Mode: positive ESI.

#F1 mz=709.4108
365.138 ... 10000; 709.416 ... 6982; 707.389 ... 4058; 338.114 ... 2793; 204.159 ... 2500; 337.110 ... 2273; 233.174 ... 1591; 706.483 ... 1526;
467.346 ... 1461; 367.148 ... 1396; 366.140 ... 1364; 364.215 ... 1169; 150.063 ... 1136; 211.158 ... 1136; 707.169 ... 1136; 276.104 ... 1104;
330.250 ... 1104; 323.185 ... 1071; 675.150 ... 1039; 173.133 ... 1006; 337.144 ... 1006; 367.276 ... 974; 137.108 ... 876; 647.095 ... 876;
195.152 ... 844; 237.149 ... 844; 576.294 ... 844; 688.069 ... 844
Low-mass fragments fit 137.108 C8H13N2+. No confident formula. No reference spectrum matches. RT 354 s.

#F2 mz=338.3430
338.343 ... 10000 C22H44NO+ precursor; 321.317 ... 2059 C22H41O+ (loss of NH3); 303.306 ... 770 C22H39+ (loss of H2O + NH3); 322.325 ... 712; 142.124 ... 686; 111.116 ... 608 C8H15+; 212.206 ... 544; 114.090 ... 505 C6H12NO+;
282.275 ... 499; 97.098 ... 440; 128.104 ... 427; 198.186 ... 421 C12H24NO+; 157.141 ... 401; 268.262 ... 382 C17H34NO+ (loss of C5H10); 81.068 ... 369; 109.100 ... 350 C8H13+;
149.129 ... 304; 254.259 ... 304; 121.100 ... 272 C9H13+; 181.165 ... 233; 205.200 ... 227; 96.090 ... 207; 137.125 ... 207; 110.104 ... 194;
191.179 ... 194; 86.093 ... 181; 95.082 ... 181; 140.114 ... 181
Likely the lipid FA 22:1 amide (C22H43NO, [M+H]+). Estimated probability 0.75. RT 355 s.

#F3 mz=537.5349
282.280 ... 10000 C18H36NO+; 537.533 ... 7490 C34H69N2O2+ precursor; 299.306 ... 6602 C18H39N2O+; 281.297 ... 2732; 283.285 ... 1444; 300.310 ... 1223; 336.806 ... 517; 318.797 ... 385;
381.804 ... 369; 254.250 ... 361; 535.394 ... 336; 471.797 ... 328; 299.266 ... 312; 507.819 ... 303; 535.357 ... 303; 299.219 ... 295;
489.804 ... 287; 426.796 ... 279; 284.286 ... 271; 535.173 ... 246; 499.418 ... 238; 212.989 ... 230; 520.543 ... 230; 165.179 ... 205;
244.029 ... 205; 471.315 ... 205; 494.767 ... 205; 516.341 ... 205
Tentatively N-[2-(hexadecanoylamino)ethyl]hexadecanamide, CCCCCCCCCCCCCCCC(=O)NCCNC(=O)CCCCCCCCCCCCCCC or a related isomer (C34H68N2O2, [M+H]+). Likely class: Fatty Acyls. A better scan would help confirm this. Estimated probability 0.63. RT 359 s.
Chance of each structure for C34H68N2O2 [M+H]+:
- N-[2-(hexadecanoylamino)ethyl]hexadecanamide, CCCCCCCCCCCCCCCC(=O)NCCNC(=O)CCCCCCCCCCCCCCC, p=63%
- other, p=37%

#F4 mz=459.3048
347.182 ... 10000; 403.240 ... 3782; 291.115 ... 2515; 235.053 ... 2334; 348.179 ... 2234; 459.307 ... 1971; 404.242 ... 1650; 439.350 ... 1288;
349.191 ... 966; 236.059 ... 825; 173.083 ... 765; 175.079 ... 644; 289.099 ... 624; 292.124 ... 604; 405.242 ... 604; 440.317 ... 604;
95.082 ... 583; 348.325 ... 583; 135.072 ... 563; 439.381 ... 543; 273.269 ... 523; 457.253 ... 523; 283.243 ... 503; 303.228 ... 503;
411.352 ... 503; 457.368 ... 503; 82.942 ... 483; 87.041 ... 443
Ion formula probably C30H39N2O2+. A better scan would help confirm this. RT 359 s.

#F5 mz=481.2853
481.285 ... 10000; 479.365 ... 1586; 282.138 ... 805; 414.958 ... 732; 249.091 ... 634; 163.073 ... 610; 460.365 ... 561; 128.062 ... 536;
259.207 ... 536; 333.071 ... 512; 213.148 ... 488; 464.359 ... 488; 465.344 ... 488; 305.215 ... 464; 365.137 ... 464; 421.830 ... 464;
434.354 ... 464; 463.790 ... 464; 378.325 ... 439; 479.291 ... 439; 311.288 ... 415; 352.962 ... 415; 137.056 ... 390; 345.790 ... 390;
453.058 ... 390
Ion formula probably C30H38N2NaO2+. This ion alone may not settle the call. RT 359 s.

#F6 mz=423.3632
423.363 ... 10000 C30H47O+ precursor; 327.269 ... 6104 C23H35O+ (loss of C7H12); 339.270 ... 2146 C24H35O+ (loss of C6H12); 219.174 ... 1494 C15H23O+; 217.195 ... 1274 C16H25+; 205.196 ... 1245 C15H25+; 328.271 ... 1145; 205.160 ... 862;
203.180 ... 806 C15H23+; 231.213 ... 803; 109.099 ... 713 C8H13+; 123.115 ... 706 C9H15+; 245.192 ... 698; 121.100 ... 664 C9H13+; 161.133 ... 664 C12H17+; 201.163 ... 637 C15H21+;
163.110 ... 586 C11H15O+; 175.148 ... 583 C13H19+; 245.225 ... 583 C18H29+; 107.084 ... 537 C8H11+; 193.162 ... 513; 135.115 ... 500 C10H15+; 137.132 ... 469 C10H17+; 95.084 ... 410 C7H11+;
147.116 ... 408 C11H15+; 259.207 ... 361 C18H27O+; 313.251 ... 356 C22H33O+; 405.343 ... 339
Likely formula C30H46O ([M+H]+, ion C30H47O+). Estimated probability 0.83. RT 360 s.

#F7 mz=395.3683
395.369 ... 10000 C29H47+ precursor; 145.100 ... 1262 C11H13+; 159.116 ... 1019 C12H15+; 133.100 ... 795 C10H13+; 147.116 ... 685 C11H15+; 199.146 ... 588 C15H19+; 173.131 ... 579 C13H17+; 241.192 ... 570 C18H25+;
81.067 ... 453; 289.289 ... 362 C21H37+; 157.100 ... 355 C12H13+; 175.148 ... 336 C13H19+; 255.211 ... 298 C19H27+; 213.165 ... 286 C16H21+; 275.276 ... 282; 161.134 ... 266;
95.084 ... 259 C7H11+; 301.290 ... 245 C22H37+ (loss of C7H10); 85.097 ... 243; 329.324 ... 234; 187.146 ... 208 C14H19+; 119.082 ... 201; 201.164 ... 201 C15H21+; 137.132 ... 199 C10H17+;
160.124 ... 199; 163.148 ... 199 C12H19+; 93.068 ... 197 C7H9+; 149.130 ... 193
Ion formula probably C29H47+. Likely class: Steroids and steroid derivatives. Estimated probability 0.88. RT 360 s.
Chance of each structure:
- Ikshusterol, CCC(CCC(C)C1CCC2C3C(O)C=C4CC(O)CCC4(C)C3CCC12C)C(C)C as [M+H-2H2O]+, p=19%
- Stigmast-4-ene-3,6-diol, CCC(CCC(C)C1CCC2C3CC(O)C4=CC(O)CCC4(C)C3CCC12C)C(C)C as [M+H-2H2O]+, p=4%
- CCC(CCC(C)C1CCC2C3C=CC4=CC=CCC4(C)C3CCC12C)C(C)C as [M+H]+, p=4%
- other, p=73%

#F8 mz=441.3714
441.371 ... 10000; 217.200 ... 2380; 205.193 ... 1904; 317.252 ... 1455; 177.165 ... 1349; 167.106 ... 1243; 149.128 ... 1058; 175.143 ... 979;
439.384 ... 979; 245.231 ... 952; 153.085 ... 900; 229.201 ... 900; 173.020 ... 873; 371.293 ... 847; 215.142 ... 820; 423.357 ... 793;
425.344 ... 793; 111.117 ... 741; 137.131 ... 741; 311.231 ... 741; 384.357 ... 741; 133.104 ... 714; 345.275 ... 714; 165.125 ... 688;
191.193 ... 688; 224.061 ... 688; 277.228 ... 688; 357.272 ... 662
Ion formula probably C30H49O2+. RT 362 s.

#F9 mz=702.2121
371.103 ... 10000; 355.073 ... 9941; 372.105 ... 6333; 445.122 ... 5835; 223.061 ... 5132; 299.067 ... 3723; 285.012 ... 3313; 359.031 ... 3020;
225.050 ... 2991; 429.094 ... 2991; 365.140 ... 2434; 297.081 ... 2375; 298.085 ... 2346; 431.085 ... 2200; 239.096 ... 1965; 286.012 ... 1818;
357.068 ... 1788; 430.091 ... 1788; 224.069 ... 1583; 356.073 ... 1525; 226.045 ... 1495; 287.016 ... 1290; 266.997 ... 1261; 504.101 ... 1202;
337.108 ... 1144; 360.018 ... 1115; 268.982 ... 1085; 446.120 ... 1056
Reads as siloxane background ion. Estimated probability 0.95. RT 364 s.

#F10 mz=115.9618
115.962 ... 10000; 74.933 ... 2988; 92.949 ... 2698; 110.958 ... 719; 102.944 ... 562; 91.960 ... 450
Reads as inorganic or metal-containing ion. A better scan would help confirm this. Estimated probability 0.70. RT 369 s.

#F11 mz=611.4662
423.363 ... 10000 C30H47O+; 424.368 ... 3596; 425.373 ... 1411; 426.377 ... 282; 405.343 ... 277; 421.341 ... 266; 189.110 ... 260; 295.166 ... 227;
189.164 ... 221; 205.192 ... 216; 379.335 ... 216
Likely formula C39H62O5 ([M+H]+, ion C39H63O5+). Likely class: Prenol lipids. Estimated probability 0.86. RT 373 s.

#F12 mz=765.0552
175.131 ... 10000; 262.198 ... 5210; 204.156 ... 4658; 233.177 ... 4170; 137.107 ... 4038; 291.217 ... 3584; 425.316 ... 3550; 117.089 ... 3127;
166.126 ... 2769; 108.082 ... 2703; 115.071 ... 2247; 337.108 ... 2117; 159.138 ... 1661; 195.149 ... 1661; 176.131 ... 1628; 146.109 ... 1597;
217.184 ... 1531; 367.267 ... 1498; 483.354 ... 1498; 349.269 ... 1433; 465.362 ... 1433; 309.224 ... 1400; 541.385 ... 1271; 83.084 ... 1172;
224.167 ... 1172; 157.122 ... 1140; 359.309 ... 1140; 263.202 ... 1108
Low-mass fragments fit 83.084 C6H11+. No confident formula. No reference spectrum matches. RT 374 s.

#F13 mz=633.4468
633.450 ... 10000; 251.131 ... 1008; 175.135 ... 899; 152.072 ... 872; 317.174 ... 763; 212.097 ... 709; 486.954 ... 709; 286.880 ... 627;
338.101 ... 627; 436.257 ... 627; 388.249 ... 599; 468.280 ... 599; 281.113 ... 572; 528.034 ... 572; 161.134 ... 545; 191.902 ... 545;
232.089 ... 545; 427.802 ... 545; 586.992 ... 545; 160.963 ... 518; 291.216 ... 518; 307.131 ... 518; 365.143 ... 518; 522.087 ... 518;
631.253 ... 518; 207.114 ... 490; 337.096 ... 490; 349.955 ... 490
Ion formula probably C39H62NaO5+. This ion alone may not settle the call. RT 374 s.

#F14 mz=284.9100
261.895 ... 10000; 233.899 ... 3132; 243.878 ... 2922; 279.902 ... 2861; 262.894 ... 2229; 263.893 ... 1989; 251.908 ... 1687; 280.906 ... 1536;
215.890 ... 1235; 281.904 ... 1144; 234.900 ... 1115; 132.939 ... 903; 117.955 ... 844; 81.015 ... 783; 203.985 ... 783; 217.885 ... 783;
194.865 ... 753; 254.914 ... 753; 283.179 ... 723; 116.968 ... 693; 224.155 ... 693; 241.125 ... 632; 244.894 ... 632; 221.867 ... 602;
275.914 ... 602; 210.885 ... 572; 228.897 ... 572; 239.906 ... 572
Reads as inorganic or metal-containing ion. A better scan would help confirm this. Estimated probability 0.77. RT 375 s.

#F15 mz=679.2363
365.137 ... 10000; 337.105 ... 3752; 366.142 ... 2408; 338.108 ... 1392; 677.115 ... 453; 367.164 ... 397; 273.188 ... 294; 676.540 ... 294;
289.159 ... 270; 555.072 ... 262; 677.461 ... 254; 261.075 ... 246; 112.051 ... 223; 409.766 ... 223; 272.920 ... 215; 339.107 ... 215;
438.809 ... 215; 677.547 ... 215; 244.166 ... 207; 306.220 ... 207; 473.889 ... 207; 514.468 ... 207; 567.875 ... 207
Tentative formulas, best first: C36H39O13+ (68% of fragment height). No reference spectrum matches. RT 375 s.

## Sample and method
Source: Homo sapiens
MS platform: maXis
Run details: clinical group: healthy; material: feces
Study: DrugMetabolism
Accession: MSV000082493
